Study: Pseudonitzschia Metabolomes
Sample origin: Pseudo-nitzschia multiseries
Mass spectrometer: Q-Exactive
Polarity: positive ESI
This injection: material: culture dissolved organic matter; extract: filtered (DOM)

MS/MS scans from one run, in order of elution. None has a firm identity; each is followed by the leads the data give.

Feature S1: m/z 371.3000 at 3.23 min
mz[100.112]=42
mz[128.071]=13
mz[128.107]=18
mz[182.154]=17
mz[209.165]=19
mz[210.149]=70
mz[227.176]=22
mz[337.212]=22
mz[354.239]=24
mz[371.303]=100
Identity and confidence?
Fragments with one fitting formula: 128.107 C7H14NO+, 128.071 C6H10NO2+, 100.112 C6H14N+. No formula scored well. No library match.

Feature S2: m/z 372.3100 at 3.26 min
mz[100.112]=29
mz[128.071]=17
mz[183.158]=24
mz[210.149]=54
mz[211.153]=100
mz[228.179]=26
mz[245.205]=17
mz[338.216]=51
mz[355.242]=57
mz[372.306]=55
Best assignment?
Fragments with one fitting formula: 128.071 C6H10NO2+, 100.112 C6H14N+. No formula scored well. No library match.

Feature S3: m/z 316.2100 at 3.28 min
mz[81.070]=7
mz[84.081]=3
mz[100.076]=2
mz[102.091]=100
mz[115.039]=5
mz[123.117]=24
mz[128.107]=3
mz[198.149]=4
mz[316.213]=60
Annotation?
Fragments with one fitting formula: 123.117 C9H15+, 102.091 C5H12NO+, 81.070 C6H9+. No formula scored well. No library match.

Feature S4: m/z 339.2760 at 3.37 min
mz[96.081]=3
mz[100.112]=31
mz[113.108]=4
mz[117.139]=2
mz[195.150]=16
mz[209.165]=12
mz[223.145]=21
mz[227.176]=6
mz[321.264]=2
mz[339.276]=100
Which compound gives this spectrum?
Formula candidates: C18H35N4O2+ (score 0.77, explains 81%). Top candidate: [M+H]+ of C18H34N4O2. Under C18H35N4O2+: fragment formulas: 321.264 C18H33N4O+, 227.176 C12H23N2O2+, 223.145 C12H19N2O2+, 209.165 C12H21N2O+, 195.150 C11H19N2O+, 117.139 C6H17N2+, 113.108 C6H13N2+, 100.112 C6H14N+, 96.081 C6H10N+. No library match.

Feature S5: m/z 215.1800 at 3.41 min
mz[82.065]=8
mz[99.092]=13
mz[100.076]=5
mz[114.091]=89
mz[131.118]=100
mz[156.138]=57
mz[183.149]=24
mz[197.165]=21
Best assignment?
No formula scored well. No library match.

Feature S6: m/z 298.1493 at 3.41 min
mz[103.039]=15 [C4H7O3+]
mz[103.075]=18 [C5H11O2+]
mz[117.055]=100 [C5H9O3+]
mz[161.081]=4 [C7H13O4+]
mz[223.118]=8 [C9H19O6+]
mz[235.118]=4
mz[281.124]=4
What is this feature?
Tentatively COC(=O)COCCOCCOCCOCC(=O)O (C11H20O8, [M+NH4]+). Class: Carboxylic acids and derivatives.
Possible structures for C11H20O8 [M+NH4]+ (probability): COC(=O)COCCOCCOCCOCC(=O)O (57%) | not listed (43%)

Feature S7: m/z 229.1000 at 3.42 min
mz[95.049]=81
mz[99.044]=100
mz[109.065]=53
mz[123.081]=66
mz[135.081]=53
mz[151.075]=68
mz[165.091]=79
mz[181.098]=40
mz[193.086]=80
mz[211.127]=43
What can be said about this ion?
Losses from the precursor: CH4S to 181.098. Fragments with one fitting formula: 135.081 C9H11O+, 123.081 C8H11O+, 109.065 C7H9O+, 99.044 C5H7O2+, 95.049 C6H7O+. No formula scored well. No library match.

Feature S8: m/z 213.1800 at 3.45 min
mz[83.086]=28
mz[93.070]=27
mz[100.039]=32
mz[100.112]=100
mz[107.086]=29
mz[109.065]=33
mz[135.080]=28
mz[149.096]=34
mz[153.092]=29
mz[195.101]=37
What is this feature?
No formula scored well. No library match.
